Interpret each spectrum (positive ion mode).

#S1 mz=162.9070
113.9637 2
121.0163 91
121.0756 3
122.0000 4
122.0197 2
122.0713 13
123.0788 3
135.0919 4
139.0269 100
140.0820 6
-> Not annotated. Observed at 5.9 min.

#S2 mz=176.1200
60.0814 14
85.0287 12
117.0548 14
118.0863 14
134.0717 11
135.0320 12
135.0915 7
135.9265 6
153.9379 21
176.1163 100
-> Low-mass fragments fit 135.0915 C8H11N2+, 60.0814 C3H10N+. Observed at 5.9 min.

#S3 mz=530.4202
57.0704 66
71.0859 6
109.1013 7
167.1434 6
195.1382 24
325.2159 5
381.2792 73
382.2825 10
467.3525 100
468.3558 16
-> Main product ions: 467.3525 C31H47O3+, 195.1382 C12H19O2+, 167.1434 C11H19O+, 109.1013 C8H13+, 71.0859 C5H11+, 57.0704 C4H9+. C33H56NO4+; most likely C33H52O4 as [M+NH4]+. No structure assigned. (p = 0.88). Observed at 5.9 min.

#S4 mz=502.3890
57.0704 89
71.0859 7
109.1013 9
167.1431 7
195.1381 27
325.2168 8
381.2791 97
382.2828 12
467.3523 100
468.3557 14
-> Neutral losses: H2O + NH3 to 467.3523. Assigned ions: 467.3523 C31H47O3+, 57.0704 C4H9+. C31H52NO4+; most likely C31H48O4 as [M+NH4]+. No structure assigned. (p = 0.87). Observed at 5.9 min.

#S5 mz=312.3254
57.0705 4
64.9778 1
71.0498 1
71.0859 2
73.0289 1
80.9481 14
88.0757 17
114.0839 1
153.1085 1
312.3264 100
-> C20H42NO+; most likely C20H41NO as [M+H]+. No structure assigned. A better scan would help confirm this. (p = 0.81). Observed at 5.9 min.
Ranked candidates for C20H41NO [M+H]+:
- N-propylheptadecanamide, CCCCCCCCCCCCCCCCC(=O)NCCC, p=0.16
- N-octyldodecanamide, CCCCCCCCCCCC(=O)NCCCCCCCC, p=0.07
- not listed, p=0.77

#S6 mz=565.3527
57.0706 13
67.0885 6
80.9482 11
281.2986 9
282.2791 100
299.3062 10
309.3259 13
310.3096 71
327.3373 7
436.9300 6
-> Ion formula probably C33H50NaO6+. A better scan would help confirm this. Much of the strong signal is not assigned to this ion. Observed at 5.9 min.

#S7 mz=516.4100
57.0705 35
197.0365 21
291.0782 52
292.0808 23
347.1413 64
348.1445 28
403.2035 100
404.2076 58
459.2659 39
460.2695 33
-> Ion formula probably C25H58NO9+. Another ion of the same compound would help confirm this. Much of the strong signal is not assigned to this ion. Observed at 5.9 min.

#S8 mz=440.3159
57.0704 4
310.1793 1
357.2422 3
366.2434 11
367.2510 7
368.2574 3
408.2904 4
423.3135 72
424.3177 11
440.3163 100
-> Main product ions: 408.2904 C27H38NO2+, 368.2574 C24H34NO2+, 366.2434 C24H32NO2+, 57.0704 C4H9+. C28H42NO3+; most likely C28H41NO3 as [M+H]+. No structure assigned. (p = 0.71). Observed at 6.0 min.

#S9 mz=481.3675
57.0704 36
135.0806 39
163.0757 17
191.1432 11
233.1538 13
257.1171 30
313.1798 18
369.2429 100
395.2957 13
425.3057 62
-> Neutral losses: C4H8 to 425.3057. Main product ions: 425.3057 C28H41O3+, 369.2429 C24H33O3+. Ion formula probably C32H49O3+. (p = 0.69). Observed at 6.0 min.

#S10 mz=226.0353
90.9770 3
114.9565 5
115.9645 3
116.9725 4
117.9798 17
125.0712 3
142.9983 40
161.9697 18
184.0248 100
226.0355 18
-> Reads as inorganic or metal-containing ion. A better scan would help confirm this. (p = 0.78). Observed at 6.0 min.

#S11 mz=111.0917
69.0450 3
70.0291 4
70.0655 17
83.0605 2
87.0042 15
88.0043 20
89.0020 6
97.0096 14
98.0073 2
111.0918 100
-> Neutral losses: C2H4 to 83.0605, C3H6 to 69.0450. The ion is C6H11N2+. A better scan would help confirm this. Observed at 6.0 min.

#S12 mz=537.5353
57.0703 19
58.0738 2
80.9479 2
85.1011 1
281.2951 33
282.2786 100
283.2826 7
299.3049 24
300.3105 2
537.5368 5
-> Fragments: 299.3049 C18H39N2O+, 282.2786 C18H36NO+, 281.2951 C18H37N2+, 57.0703 C4H9+. Likely N-[2-(hexadecanoylamino)ethyl]hexadecanamide, CCCCCCCCCCCCCCCC(=O)NCCNC(=O)CCCCCCCCCCCCCCC or a close isomer (C34H68N2O2, [M+H]+). Class: Fatty Acyls. (p = 0.71). Observed at 6.0 min.
Ranked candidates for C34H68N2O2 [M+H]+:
- N-[2-(hexadecanoylamino)ethyl]hexadecanamide, CCCCCCCCCCCCCCCC(=O)NCCNC(=O)CCCCCCCCCCCCCCC, p=0.71
- 2-hexyl-N-[2-(2-hexyldecanoylamino)ethyl]decanamide, CCCCCCCCC(CCCCCC)C(=O)NCCNC(=O)C(CCCCCC)CCCCCCCC, p=0.04
- not listed, p=0.25

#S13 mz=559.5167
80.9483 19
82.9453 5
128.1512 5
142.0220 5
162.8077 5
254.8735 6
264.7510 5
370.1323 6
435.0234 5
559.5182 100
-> Ion formula probably C36H67N2O2+. A better scan would help confirm this. Observed at 6.0 min.

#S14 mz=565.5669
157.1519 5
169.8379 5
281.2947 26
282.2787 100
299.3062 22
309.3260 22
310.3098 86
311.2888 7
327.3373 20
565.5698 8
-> Fragments: 310.3098 C20H40NO+, 282.2787 C18H36NO+. Likely N-[2-(hexadecanoylamino)ethyl]octadecanamide, CCCCCCCCCCCCCCCCCC(=O)NCCNC(=O)CCCCCCCCCCCCCCC or a close isomer (C36H72N2O2, [M+H]+). Class: Fatty Acyls. (p = 0.73). Observed at 6.0 min.
Ranked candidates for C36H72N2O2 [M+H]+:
- N-[2-(hexadecanoylamino)ethyl]octadecanamide, CCCCCCCCCCCCCCCCCC(=O)NCCNC(=O)CCCCCCCCCCCCCCC, p=0.73
- not listed, p=0.27

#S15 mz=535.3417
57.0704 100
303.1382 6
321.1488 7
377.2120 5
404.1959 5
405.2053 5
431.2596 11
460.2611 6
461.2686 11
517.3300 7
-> Candidate ion formulas, none certain: C34H47O5+, score 0.88. If C34H47O5+: fragment formulas: 517.3300 C34H45O4+, 461.2686 C30H37O4+, 431.2596 C29H35O3+, 321.1488 C21H21O3+, 303.1382 C21H19O2+, 57.0704 C4H9+. Observed at 6.0 min.

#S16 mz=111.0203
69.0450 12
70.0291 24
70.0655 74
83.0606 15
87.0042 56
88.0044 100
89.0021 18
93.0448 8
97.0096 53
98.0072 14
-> Unassigned. Observed at 6.0 min.

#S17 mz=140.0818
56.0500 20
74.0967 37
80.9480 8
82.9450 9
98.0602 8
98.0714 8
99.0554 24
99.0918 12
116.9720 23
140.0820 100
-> Neutral losses: C2H2O to 98.0714. Fragment formulas: 99.0554 C4H7N2O+, 98.0714 C4H8N3+, 98.0602 C5H8NO+, 56.0500 C3H6N+. The ion is C6H10N3O+. Observed at 6.0 min.

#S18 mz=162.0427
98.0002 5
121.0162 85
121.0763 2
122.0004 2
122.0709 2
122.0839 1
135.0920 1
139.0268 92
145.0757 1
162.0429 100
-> Likely calcium adduct ion: CaC2H10N4O2+. (p = 0.67). Observed at 6.1 min.

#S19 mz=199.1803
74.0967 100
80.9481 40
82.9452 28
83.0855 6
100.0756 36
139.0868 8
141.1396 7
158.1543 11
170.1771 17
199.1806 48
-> Assigned ions: 158.1543 C9H20NO+, 141.1396 C8H17N2+, 100.0756 C5H10NO+, 83.0855 C6H11+, 74.0967 C4H12N+. C11H23N2O+; most likely C11H22N2O as [M+H]+. No structure assigned. (p = 0.82). Observed at 6.1 min.
Ranked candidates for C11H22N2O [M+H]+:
- 3-cyclohexyl-1,1-diethylurea, CCN(CC)C(=O)NC1CCCCC1, p=0.34
- not listed, p=0.66

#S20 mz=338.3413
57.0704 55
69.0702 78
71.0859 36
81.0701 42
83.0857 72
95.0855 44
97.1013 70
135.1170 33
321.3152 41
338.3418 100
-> Neutral losses: NH3 to 321.3152. C22H44NO+; most likely C22H43NO as [M+H]+. No structure assigned. Class: Fatty Acyls. (p = 0.95). Observed at 6.1 min.

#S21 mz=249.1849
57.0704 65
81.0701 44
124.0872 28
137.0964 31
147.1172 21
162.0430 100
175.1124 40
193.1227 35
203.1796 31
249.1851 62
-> Neutral losses: CH2O2 to 203.1796, C4H8 to 193.1227. Assigned ions: 175.1124 C12H15O+, 81.0701 C6H9+, 57.0704 C4H9+. C16H25O2+; most likely C16H24O2 as [M+H]+. No structure assigned. (p = 0.85). Observed at 6.1 min.

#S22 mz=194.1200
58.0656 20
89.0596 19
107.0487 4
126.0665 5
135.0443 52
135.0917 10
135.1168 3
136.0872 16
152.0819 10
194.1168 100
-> Fragment formulas: 135.0443 C8H7O2+, 107.0487 C7H7O+, 58.0656 C3H8N+. C11H16NO2+; most likely C11H15NO2 as [M+H]+. No structure assigned. (p = 0.88). Observed at 6.1 min.

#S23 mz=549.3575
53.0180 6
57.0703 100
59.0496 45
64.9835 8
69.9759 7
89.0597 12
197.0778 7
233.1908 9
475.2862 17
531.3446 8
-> Candidate ion formulas, none certain: C35H49O5+, score 0.86. If C35H49O5+: assigned ions: 531.3446 C35H47O4+, 475.2862 C31H39O4+, 233.1908 C16H25O+, 59.0496 C3H7O+, 57.0703 C4H9+. Observed at 6.1 min.

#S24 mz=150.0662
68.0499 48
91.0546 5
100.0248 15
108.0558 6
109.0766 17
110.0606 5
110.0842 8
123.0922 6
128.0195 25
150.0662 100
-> Neutral losses: C2H2O to 108.0558. Ion formula probably C7H8N3O+. A better scan would help confirm this. Observed at 6.1 min.

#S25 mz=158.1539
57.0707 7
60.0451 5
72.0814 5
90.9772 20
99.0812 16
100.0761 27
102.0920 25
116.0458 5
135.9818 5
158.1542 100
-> Neutral losses: C4H8 to 102.0920, C3H9N to 99.0812. Peaks explained: 102.0920 C5H12NO+, 100.0761 C5H10NO+, 99.0812 C6H11O+. C9H20NO+; most likely C9H19NO as [M+H]+. No structure assigned. (p = 0.87). Observed at 6.2 min.

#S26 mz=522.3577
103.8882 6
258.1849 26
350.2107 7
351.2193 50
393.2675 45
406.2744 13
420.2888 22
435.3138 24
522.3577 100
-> Candidate ion formulas, none certain: C33H48NO4+, score 0.72. If C33H48NO4+: fragments: 420.2888 C28H38NO2+, 258.1849 C17H24NO+. Observed at 6.2 min.

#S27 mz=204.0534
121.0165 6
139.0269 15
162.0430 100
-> Neutral losses: C2H2O to 162.0430. C8H11KN3O+; most likely C8H11N3O as [M+K]+. No structure assigned. Class: Organonitrogen compounds. Another ion of the same compound would help confirm this. (p = 0.88). Observed at 6.3 min.

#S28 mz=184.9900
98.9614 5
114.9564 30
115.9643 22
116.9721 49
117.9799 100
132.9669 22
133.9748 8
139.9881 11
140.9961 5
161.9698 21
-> Reads as inorganic or metal-containing ion. (p = 0.80). Observed at 6.3 min.

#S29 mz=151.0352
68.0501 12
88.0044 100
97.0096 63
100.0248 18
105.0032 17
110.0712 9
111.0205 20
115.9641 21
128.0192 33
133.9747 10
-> Likely magnesium adduct ion: MgC5H7N2O2+. A better scan would help confirm this. (p = 0.80). Observed at 6.3 min.

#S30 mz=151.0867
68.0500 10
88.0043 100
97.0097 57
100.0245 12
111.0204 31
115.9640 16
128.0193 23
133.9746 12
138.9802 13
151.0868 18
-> Ion formula probably C8H11N2O+. The call may need more than this one scan. Much of the strong signal is not assigned to this ion. Observed at 6.3 min.

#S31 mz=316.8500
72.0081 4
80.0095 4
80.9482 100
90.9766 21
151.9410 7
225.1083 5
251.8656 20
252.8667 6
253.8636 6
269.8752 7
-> Reads as inorganic or metal-containing ion. (p = 0.80). Observed at 6.3 min.

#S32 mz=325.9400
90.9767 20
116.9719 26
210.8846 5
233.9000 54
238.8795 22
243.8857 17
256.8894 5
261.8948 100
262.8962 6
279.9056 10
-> Reads as inorganic or metal-containing ion. (p = 0.80). Observed at 6.3 min.

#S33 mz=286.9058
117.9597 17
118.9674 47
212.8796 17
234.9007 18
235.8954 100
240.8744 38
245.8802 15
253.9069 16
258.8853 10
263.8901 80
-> Reads as inorganic or metal-containing ion. (p = 0.80). Observed at 6.4 min.

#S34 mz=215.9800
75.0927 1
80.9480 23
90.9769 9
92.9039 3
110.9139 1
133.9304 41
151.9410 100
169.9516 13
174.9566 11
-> Reads as inorganic or metal-containing ion. (p = 0.80). Observed at 6.4 min.

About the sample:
Source given for the study: environmental samples
Mass spectrometer: Q Exactive
Study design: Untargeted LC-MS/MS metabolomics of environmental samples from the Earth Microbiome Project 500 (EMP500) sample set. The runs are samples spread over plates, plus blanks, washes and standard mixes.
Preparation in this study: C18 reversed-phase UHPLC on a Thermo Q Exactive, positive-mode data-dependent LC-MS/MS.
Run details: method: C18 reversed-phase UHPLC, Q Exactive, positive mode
Data set: EMP 500 Metabolomics
Keywords: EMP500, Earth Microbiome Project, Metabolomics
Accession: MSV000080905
